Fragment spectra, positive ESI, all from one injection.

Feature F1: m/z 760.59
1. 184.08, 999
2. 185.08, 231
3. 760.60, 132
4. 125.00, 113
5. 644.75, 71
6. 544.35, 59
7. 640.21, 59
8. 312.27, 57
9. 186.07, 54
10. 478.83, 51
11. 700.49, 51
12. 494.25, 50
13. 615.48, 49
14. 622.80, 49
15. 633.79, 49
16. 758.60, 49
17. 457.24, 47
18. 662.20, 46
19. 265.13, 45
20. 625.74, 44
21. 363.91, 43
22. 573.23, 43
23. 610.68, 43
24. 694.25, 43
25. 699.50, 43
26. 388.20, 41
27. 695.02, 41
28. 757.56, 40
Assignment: Likely the lipid PC 34:1 (C42H82NO8P, [M+H]+). RT 6.4 min.

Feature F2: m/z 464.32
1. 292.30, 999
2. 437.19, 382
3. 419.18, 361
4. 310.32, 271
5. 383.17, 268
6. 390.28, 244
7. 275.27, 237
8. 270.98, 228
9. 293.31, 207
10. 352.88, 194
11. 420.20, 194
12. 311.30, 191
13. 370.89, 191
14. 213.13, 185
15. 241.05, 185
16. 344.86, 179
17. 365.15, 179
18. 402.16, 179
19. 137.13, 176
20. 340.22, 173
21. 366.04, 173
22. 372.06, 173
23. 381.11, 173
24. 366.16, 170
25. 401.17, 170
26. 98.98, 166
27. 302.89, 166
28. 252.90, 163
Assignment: Best ion formula, uncertain: C23H47NO6P+. This scan alone may not settle the call. RT 6.5 min.

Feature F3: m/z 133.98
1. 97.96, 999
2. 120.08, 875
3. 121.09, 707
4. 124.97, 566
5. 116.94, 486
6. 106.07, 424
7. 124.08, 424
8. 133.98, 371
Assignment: Reads as inorganic or metal-containing ion. This scan alone may not settle the call. RT 6.5 min.

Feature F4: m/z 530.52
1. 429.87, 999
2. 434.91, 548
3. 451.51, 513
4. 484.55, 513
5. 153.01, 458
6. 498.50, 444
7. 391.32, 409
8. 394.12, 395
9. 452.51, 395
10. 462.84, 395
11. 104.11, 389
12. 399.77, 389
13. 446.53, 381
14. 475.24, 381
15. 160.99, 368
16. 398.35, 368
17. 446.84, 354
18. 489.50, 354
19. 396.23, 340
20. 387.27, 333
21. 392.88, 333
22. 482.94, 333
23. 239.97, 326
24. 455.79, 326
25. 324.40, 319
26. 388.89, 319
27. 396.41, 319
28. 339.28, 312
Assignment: Reads as inorganic or metal-containing ion. RT 6.7 min.

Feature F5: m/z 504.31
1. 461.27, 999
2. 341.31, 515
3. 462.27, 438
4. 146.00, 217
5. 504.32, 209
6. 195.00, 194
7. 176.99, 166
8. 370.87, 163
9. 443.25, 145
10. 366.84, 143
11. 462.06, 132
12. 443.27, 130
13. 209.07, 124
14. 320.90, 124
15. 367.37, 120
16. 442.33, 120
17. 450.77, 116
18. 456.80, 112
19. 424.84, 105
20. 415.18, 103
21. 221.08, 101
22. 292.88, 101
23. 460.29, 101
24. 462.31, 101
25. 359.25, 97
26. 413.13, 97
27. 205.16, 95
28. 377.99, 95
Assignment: Best ion formula, uncertain: C23H48NNaO7P+. This scan alone may not settle the call. RT 6.8 min.

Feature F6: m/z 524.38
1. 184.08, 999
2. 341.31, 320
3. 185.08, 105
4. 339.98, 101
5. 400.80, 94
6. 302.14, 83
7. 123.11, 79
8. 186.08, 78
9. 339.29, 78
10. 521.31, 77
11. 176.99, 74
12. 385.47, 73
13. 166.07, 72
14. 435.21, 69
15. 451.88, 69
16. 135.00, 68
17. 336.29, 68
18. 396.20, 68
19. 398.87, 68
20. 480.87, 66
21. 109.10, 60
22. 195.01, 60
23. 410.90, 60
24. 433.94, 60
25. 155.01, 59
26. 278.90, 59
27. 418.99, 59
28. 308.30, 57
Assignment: Best ion formula, uncertain: C26H55NO7P+. This scan alone may not settle the call. RT 6.8 min.

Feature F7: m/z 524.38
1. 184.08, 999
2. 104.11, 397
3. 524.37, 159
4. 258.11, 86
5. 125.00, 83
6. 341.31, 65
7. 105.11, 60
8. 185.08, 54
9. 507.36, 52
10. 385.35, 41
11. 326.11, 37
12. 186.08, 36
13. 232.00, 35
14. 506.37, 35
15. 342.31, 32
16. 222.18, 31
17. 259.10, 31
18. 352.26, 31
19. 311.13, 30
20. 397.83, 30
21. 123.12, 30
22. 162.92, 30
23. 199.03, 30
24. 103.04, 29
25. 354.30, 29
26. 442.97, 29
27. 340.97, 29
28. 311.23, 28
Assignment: Best ion formula, uncertain: C26H55NO7P+. Likely class: Glycerophospholipids. RT 6.9 min.

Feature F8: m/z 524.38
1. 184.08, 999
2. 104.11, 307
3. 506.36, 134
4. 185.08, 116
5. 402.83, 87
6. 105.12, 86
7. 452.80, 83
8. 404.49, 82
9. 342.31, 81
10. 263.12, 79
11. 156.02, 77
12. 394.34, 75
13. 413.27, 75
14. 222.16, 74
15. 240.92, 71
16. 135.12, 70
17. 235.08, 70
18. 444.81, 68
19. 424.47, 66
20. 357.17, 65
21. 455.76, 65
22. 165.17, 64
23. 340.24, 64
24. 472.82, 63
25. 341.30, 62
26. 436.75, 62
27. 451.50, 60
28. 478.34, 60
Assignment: Ion formula C26H55NO7P+; adduct and structure open. This scan alone may not settle the call. RT 6.9 min.

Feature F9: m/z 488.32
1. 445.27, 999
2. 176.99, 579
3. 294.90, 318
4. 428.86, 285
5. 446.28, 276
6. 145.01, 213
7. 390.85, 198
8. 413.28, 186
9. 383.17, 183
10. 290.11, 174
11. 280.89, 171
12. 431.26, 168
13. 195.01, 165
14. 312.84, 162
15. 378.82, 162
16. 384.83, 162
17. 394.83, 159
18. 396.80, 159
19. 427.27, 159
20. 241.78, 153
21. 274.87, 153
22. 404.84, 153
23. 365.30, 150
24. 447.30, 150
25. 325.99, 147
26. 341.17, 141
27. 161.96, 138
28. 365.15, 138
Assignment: Best ion formula, uncertain: C23H48NNaO6P+. This scan alone may not settle the call. RT 6.9 min.

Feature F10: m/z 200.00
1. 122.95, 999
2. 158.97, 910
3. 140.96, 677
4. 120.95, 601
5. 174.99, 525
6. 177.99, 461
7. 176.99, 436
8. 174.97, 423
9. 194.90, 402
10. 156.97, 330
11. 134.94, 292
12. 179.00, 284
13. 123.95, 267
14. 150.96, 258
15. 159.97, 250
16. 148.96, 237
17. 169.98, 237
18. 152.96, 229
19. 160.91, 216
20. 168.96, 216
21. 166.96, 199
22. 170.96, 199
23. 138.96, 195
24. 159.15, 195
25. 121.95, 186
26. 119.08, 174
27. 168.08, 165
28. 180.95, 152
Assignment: Reads as inorganic or metal-containing ion. RT 6.9 min.

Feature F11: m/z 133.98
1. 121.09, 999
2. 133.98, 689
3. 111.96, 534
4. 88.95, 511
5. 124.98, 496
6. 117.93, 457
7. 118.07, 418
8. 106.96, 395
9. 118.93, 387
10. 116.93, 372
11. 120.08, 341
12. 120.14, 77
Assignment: Reads as inorganic or metal-containing ion. RT 7.0 min.

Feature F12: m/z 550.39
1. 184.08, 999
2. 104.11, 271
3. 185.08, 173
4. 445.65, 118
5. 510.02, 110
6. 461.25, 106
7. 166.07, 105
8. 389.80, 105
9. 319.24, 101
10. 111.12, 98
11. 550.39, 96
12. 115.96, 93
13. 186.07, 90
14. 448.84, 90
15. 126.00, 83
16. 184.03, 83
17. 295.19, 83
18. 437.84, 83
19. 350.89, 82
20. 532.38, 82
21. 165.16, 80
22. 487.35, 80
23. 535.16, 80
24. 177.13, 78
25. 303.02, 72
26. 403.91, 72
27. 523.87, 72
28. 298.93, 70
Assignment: Best ion formula, uncertain: C28H57NO7P+. RT 7.0 min.

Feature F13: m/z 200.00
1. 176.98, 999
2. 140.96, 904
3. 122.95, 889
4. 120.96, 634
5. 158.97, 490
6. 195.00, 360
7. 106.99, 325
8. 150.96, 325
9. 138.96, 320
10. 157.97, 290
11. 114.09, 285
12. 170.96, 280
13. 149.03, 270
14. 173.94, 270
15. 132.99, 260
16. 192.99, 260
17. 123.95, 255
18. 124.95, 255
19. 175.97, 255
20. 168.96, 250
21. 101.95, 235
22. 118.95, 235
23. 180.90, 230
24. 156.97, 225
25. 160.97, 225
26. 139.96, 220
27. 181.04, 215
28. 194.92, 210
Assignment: Reads as inorganic or metal-containing ion. RT 7.1 min.

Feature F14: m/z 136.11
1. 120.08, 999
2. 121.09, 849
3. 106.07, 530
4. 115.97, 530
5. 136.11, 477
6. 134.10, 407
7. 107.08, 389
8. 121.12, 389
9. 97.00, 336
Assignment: Ion formula C9H14N+; adduct and structure open. This scan alone may not settle the call. RT 7.2 min.

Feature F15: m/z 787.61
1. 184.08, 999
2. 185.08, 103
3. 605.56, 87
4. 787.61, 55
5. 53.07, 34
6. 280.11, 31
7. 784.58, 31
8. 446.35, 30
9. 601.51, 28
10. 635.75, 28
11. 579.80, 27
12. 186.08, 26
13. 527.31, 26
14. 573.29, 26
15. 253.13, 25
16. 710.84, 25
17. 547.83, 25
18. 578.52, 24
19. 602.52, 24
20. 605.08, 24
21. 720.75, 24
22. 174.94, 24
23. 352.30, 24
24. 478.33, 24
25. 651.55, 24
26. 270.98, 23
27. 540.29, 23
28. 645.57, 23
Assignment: A weak lead: PC 36:2, C44H85NO8P, [M]+. What was isolated is the M+1 isotope of that ion. RT 7.2 min.

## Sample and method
Source: Homo sapiens
Instrument: maXis
Study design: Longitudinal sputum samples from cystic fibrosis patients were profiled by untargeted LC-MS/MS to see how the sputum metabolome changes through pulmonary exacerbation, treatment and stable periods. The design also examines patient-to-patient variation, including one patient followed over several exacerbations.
Sample: clinical group: cystic fibrosis; method: Bruker maXis qTOF, positive mode, LC-MS/MS; extract: ethyl acetate then methanol; material: sputum
Title: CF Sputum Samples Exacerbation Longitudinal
Tags: cystic fibrosis, sputum
MassIVE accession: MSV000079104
